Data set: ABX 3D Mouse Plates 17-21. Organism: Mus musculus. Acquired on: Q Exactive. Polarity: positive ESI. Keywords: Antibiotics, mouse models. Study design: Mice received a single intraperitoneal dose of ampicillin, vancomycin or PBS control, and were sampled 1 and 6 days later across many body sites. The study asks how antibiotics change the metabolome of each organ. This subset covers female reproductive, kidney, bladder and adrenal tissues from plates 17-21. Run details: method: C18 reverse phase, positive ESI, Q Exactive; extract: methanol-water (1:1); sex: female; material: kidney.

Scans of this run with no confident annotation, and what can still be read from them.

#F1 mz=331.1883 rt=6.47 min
79.0546 (rel. 1.82) "C6H7+", 81.0701 (rel. 3.42) "C6H9+", 101.0598 (rel. 1.79) "C5H9O2+", 105.0701 (rel. 2.89) "C8H9+"
117.0700 (rel. 3.05) "C9H9+", 145.1011 (rel. 1.83) "C11H13+", 257.1894 (rel. 1.73) "C18H25O+", 299.2002 (rel. 3.55)
313.1775 (rel. 6.99) "C18H26NaO3+", 331.1884 (rel. 100.00) "C18H28NaO4+ (precursor)"
ID: Tentative composition C18H28NaO4+. Confidence 0.71.

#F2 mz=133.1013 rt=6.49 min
64.9277 (rel. 14.10), 82.9284 (rel. 9.48), 89.0021 (rel. 22.55), 91.0544 (rel. 100.00) "C7H7+"
98.0074 (rel. 11.68), 105.0700 (rel. 98.88) "C8H9+", 106.0733 (rel. 7.42), 118.9672 (rel. 9.99)
123.9645 (rel. 10.30), 133.1013 (rel. 85.60) "C10H13+ (precursor)"
ID: Ion C10H13+, likely [M+H-H2O]+ of C10H14O; structure open. This scan alone may not settle the call. Confidence 0.89.
Possible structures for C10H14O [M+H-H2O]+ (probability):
4-tert-Butylphenol, CC(C)(C)c1ccc(O)cc1, p=0.12
p-Cymen-8-ol, Cc1ccc(C(C)(C)O)cc1, p=0.04
Cuminyl alcohol, CC(C)c1ccc(CO)cc1, p=0.03
something else, p=0.81

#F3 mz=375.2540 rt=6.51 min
55.0184 (rel. 14.12) "C3H3O+", 57.0341 (rel. 10.82) "C3H5O+", 73.0288 (rel. 9.99) "C3H5O2+", 129.0547 (rel. 100.00) "C6H9O3+"
130.0579 (rel. 4.24), 335.1661 (rel. 4.22), 375.2527 (rel. 6.60) "C23H35O4+ (precursor)"
ID: Tentative composition C23H35O4+. This scan alone may not settle the call. Confidence 0.87.

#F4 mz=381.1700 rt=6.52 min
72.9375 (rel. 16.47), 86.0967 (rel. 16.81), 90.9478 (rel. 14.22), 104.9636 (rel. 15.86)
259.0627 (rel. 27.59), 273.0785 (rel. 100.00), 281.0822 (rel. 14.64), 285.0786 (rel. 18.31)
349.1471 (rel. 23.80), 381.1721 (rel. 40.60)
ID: Probably not a sample metabolite as such: iron adduct ion, FeC17H31N3O3+. Confidence 0.69.

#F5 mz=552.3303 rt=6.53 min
71.0496 (rel. 26.98) "C4H7O+", 71.0860 (rel. 12.34) "C5H11+", 81.0701 (rel. 12.78) "C6H9+", 87.0443 (rel. 39.40) "C4H7O2+"
99.0442 (rel. 20.21) "C5H7O2+", 115.0391 (rel. 55.66) "C5H7O3+", 189.0760 (rel. 100.00) "C8H13O5+", 266.2844 (rel. 74.12) "C18H36N+"
364.2617 (rel. 97.36) "C18H39NO4P+", 411.3109 (rel. 49.22) "C24H43O5+"
ID: Tentative composition C26H51NO9P+. Confidence 0.58.

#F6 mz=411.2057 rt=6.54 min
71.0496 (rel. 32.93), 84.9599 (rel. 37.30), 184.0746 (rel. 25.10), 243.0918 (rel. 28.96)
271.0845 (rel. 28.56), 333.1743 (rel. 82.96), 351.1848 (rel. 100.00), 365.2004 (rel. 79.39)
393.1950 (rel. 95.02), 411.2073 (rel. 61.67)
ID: Neutral losses: H2O to 393.1950, CH2O2 to 365.2004, C2H4O2 to 351.1848. Fragments with one fitting formula: 71.0496 C4H7O+.

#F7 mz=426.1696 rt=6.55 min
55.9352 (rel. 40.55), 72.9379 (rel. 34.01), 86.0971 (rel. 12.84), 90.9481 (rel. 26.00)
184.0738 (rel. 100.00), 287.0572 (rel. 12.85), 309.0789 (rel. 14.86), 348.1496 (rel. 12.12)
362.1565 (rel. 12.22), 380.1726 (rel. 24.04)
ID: Fragments with one fitting formula: 86.0971 C5H12N+.

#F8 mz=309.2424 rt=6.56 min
67.0547 (rel. 35.72) "C5H7+", 71.0859 (rel. 27.47) "C5H11+", 79.0545 (rel. 25.00) "C6H7+", 81.0702 (rel. 37.67) "C6H9+"
93.0701 (rel. 38.77) "C7H9+", 95.0857 (rel. 29.13) "C7H11+", 107.0857 (rel. 28.32) "C8H11+", 121.1013 (rel. 26.90) "C9H13+"
277.2163 (rel. 100.00) "C18H29O2+", 309.2427 (rel. 32.57) "C19H33O3+ (precursor)"
ID: Tentatively the lipid FA 18:3;O methyl ester (C19H32O3, [M+H]+). Confidence 0.63.

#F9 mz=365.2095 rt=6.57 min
79.0546 (rel. 4.71) "C6H7+", 93.0704 (rel. 5.16) "C7H9+", 95.0856 (rel. 5.12) "C7H11+", 105.0703 (rel. 5.20) "C8H9+"
107.0493 (rel. 8.37) "C7H7O+", 135.0808 (rel. 8.83) "C9H11O+", 163.0760 (rel. 8.17) "C10H11O2+", 191.1429 (rel. 30.57) "C13H19O+"
277.1407 (rel. 12.47), 365.2098 (rel. 100.00) "C22H30NaO3+ (precursor)"
ID: Tentative composition C22H30NaO3+. Confidence 0.66.
Possible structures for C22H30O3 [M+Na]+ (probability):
megestrol, CC(=O)C1(O)CCC2C3C=C(C)C4=CC(=O)CCC4(C)C3CCC21C, p=0.12
Trimegestone, CC(O)C(=O)C1(C)CCC2C3CCC4=CC(=O)CCC4=C3CCC21C, p=0.07
C=C1CC2C(CCC3(C)C2CCC3(O)C(C)=O)C2(C)CCC(=O)C=C12, p=0.06
something else, p=0.75

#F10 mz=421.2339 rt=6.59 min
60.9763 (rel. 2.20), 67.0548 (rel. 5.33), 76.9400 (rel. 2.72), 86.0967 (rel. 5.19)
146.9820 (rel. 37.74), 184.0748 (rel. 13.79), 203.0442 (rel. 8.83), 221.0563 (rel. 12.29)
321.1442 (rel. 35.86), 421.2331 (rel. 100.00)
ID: Fragments with one fitting formula: 86.0967 C5H12N+, 67.0548 C5H7+.

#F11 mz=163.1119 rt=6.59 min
72.9376 (rel. 15.72), 79.0546 (rel. 16.60) "C6H7+", 81.0702 (rel. 9.50) "C6H9+", 93.0701 (rel. 25.22) "C7H9+"
105.0338 (rel. 15.67) "C7H5O+", 107.0858 (rel. 17.63) "C8H11+", 113.9639 (rel. 57.47), 121.1014 (rel. 14.40) "C9H13+"
131.9744 (rel. 22.08), 163.1121 (rel. 100.00) "C11H15O+ (precursor)"
ID: Tentative composition C11H15O+. Confidence 0.79.
Possible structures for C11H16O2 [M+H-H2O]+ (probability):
Dihydroactinidiolide, CC1(C)CCCC2(C)OC(=O)C=C12, p=0.14
something else, p=0.86

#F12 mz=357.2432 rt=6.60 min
81.0702 (rel. 54.06) "C6H9+", 93.0700 (rel. 39.21) "C7H9+", 119.0858 (rel. 32.50) "C9H11+", 131.0858 (rel. 30.81) "C10H11+"
143.0857 (rel. 39.44) "C11H11+", 285.1849 (rel. 31.29) "C19H25O2+", 307.2058 (rel. 41.81) "C22H27O+", 317.2098 (rel. 100.00)
325.2162 (rel. 68.44) "C22H29O2+", 357.2443 (rel. 99.08) "C23H33O3+ (precursor)"
ID: Ion formula C23H33O3+; adduct and structure open. Confidence 0.99.

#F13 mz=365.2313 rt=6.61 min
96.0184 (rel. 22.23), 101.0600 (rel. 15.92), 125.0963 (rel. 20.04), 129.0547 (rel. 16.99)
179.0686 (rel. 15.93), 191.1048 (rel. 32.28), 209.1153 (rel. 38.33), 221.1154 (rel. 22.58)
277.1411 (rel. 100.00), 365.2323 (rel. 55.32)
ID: Tentative composition C21H33O5+. This scan alone may not settle the call.

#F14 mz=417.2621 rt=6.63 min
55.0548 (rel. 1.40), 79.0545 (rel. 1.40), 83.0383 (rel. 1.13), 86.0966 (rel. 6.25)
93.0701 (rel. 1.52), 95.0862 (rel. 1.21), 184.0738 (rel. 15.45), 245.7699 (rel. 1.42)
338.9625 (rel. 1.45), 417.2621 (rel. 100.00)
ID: Fragments with one fitting formula: 95.0862 C7H11+, 93.0701 C7H9+, 86.0966 C5H12N+, 79.0545 C6H7+, 55.0548 C4H7+.

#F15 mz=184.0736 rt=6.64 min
55.0549 (rel. 25.34) "C4H7+", 60.0813 (rel. 11.01) "C3H10N+ protonated trimethylamine", 79.0545 (rel. 8.32), 83.0858 (rel. 17.48)
86.0966 (rel. 52.49) "C5H12N+", 97.1014 (rel. 41.89), 107.0857 (rel. 11.47), 125.0000 (rel. 34.42) "C2H6O4P+"
125.0962 (rel. 16.76), 184.0736 (rel. 100.00) "C5H15NO4P+ (precursor)"
ID: Phosphocholine, C[N+](C)(C)CCOP(=O)([O-])O; C5H15NO4P, [M]+. No standard was run. This scan alone may not settle the call. Confidence 0.90.
Possible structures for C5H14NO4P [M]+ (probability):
Phosphocholine, C[N+](C)(C)CCOP(=O)([O-])O, p=0.90
something else, p=0.10
